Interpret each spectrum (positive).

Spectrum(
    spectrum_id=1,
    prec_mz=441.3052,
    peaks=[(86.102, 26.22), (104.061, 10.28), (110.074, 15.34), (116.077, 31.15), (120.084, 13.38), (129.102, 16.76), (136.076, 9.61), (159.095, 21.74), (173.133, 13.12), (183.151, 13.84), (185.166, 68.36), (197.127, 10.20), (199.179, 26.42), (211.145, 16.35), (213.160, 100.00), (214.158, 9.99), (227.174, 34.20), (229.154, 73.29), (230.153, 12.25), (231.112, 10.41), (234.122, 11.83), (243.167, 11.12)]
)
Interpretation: Tentative composition C22H41N4O5+. This scan alone may not settle the call. It comes off at 3.7 min.

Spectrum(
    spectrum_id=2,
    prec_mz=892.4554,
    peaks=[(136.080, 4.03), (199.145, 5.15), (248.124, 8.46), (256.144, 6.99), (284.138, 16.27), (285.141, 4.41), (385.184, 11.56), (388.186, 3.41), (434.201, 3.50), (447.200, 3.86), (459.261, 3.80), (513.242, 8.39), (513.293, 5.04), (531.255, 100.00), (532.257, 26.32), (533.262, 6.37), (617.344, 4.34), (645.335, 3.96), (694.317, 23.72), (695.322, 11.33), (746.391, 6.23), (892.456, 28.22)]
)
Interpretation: Peaks explained: 694.317 C29H44N9O11+, 284.138 C12H14N9+. [M+H]+ of C44H61N9O11; probably CC(C)C(N)C(=O)NC(C(=O)NC(Cc1ccc(O)cc1)C(=O)N1CCCC1C(=O)NC(Cc1c[nH]c2ccccc12)C(=O)NC(C(=O)NC(CCC(N)=O)C(=O)O)C(C)O)C(C)C or a near isomer. Likely class: Polypeptides. Confidence 0.76. It comes off at 3.8 min.
Structure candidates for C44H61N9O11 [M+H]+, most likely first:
  CC(C)C(N)C(=O)NC(C(=O)NC(Cc1ccc(O)cc1)C(=O)N1CCCC1C(=O)NC(Cc1c[nH]c2ccccc12)C(=O)NC(C(=O)NC(CCC(N)=O)C(=O)O)C(C)O)C(C)C, p=76%
  not listed, p=24%

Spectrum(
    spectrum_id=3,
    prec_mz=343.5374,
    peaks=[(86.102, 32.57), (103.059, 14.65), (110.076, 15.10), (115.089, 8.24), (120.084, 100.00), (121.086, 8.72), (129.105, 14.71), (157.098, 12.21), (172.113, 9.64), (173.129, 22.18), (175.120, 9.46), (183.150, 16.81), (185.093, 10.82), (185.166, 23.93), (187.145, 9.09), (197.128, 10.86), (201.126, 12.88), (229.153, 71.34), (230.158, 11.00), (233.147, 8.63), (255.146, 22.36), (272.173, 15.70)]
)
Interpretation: No confident match or formula. It comes off at 3.4 min.

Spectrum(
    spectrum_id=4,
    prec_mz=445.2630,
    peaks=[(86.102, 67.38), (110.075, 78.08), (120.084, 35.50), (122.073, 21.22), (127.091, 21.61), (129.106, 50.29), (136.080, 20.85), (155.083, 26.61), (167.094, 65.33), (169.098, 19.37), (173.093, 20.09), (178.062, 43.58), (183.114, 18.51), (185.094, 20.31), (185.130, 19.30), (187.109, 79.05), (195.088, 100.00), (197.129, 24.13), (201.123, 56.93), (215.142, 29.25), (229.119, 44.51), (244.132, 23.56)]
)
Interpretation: Ion C20H37N4O7+, likely [M+H]+ of C20H36N4O7; structure open. This scan alone may not settle the call. Confidence 0.77. It comes off at 3.2 min.

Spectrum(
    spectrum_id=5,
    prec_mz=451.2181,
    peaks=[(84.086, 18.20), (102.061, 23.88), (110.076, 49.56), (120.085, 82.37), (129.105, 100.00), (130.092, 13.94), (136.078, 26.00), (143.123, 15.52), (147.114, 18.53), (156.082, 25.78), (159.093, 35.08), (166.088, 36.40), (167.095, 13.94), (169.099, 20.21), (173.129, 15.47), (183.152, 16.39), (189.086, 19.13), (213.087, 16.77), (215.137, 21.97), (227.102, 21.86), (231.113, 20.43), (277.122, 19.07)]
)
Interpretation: Small ions: 173.129 C8H17N2O2+, 147.114 C6H15N2O2+. It comes off at 3.4 min.

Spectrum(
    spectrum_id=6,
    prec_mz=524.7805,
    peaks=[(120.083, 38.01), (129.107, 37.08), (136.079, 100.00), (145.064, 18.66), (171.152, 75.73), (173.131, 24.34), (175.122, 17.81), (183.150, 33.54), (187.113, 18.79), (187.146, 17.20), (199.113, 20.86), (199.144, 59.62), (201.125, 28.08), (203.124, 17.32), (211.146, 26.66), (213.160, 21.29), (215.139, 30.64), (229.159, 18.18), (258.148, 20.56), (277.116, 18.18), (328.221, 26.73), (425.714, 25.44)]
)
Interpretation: No confident match or formula. It comes off at 3.7 min.

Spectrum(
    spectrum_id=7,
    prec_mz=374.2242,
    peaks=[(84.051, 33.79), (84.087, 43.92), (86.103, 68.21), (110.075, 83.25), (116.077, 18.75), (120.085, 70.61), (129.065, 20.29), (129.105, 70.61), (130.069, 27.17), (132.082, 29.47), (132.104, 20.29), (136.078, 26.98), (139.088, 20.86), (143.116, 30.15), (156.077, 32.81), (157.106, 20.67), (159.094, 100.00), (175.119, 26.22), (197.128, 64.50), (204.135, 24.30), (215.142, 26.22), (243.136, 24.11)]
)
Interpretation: Small ions: 156.077 C6H10N3O2+. It comes off at 3.4 min.

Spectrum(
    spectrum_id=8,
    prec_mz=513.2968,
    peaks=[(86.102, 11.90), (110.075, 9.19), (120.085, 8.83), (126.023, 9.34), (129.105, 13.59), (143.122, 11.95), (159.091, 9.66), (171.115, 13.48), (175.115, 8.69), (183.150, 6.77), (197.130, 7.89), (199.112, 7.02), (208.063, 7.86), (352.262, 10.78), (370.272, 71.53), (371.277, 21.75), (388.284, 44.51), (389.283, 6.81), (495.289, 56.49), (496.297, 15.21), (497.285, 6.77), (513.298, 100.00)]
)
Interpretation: Not annotated. It comes off at 3.8 min.

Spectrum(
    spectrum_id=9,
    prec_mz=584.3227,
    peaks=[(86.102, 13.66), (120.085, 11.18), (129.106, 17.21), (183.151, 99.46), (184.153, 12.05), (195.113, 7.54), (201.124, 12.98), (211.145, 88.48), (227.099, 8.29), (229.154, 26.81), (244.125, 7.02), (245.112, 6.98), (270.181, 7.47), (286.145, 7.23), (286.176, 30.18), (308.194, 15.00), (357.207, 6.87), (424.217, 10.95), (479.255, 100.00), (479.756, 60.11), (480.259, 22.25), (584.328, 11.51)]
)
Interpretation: Unknown. It comes off at 3.6 min.

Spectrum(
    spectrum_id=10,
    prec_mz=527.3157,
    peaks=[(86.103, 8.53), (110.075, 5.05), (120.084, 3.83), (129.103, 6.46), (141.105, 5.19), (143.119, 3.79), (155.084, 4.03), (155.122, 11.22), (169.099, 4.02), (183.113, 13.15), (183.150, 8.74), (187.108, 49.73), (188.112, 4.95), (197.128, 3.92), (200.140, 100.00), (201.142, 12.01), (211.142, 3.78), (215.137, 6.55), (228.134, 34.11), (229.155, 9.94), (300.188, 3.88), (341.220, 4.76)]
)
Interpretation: Fragment formulas: 341.220 C16H29N4O4+, 200.140 C9H18N3O2+, 187.108 C8H15N2O3+, 183.150 C10H19N2O+, 183.113 C9H15N2O2+, 129.103 C6H13N2O+. Tentative composition C24H43N6O7+. Confidence 0.69. It comes off at 3.3 min.

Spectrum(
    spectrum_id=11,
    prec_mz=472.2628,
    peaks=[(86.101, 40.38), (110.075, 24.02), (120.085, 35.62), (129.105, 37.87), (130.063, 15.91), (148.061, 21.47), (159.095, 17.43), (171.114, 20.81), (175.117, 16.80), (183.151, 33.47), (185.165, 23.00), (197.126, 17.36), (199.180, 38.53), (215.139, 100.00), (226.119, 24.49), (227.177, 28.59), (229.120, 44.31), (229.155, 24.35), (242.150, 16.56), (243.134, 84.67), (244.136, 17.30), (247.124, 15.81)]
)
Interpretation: Small ions: 171.114 C8H15N2O2+, 148.061 C5H10NO4+. It comes off at 3.5 min.

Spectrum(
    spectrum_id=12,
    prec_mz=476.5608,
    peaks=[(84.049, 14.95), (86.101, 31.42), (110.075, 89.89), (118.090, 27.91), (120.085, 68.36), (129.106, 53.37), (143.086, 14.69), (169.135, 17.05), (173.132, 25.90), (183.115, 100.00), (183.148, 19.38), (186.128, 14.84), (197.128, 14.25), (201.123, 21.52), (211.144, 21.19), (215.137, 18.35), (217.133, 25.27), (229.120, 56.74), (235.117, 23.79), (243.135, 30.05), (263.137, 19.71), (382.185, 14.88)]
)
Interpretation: Small ions: 169.135 C9H17N2O+, 143.086 C11H11+. It comes off at 3.6 min.

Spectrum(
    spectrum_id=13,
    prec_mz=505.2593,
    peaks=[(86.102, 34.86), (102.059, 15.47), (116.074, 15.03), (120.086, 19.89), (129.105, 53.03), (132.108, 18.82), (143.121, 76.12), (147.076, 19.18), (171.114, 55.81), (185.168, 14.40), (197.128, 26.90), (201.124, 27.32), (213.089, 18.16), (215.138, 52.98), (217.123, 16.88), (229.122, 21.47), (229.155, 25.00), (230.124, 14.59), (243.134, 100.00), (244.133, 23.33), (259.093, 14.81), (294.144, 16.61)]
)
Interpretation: Small ions: 171.114 C8H15N2O2+. It comes off at 3.3 min.

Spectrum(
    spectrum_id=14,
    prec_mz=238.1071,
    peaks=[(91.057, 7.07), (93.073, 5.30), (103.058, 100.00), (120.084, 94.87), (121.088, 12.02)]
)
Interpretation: The ion is C12H16NO4+. This scan alone may not settle the call. Much of the strong signal is not assigned to this ion. It comes off at 3.6 min.

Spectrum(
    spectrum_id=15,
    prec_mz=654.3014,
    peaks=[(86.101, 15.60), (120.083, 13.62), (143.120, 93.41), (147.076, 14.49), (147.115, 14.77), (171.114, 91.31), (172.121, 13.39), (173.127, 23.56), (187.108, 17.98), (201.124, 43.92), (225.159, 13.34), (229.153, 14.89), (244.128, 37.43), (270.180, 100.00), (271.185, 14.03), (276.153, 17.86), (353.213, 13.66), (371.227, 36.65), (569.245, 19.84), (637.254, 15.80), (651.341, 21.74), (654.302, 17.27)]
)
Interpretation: Small ions: 171.114 C8H15N2O2+. It comes off at 3.7 min.

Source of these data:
Organism: Mus musculus
Mass spectrometer: maXis 4G
Study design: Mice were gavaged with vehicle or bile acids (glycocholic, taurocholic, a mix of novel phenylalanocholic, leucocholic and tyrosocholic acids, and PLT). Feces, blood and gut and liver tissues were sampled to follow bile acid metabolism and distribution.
Run details: material: duodenum; treatment: glycocholic acid gavage; extract: methanol-water (7:3)
Data set: Bile acids gavage experiment
Keywords: bile acids, mice
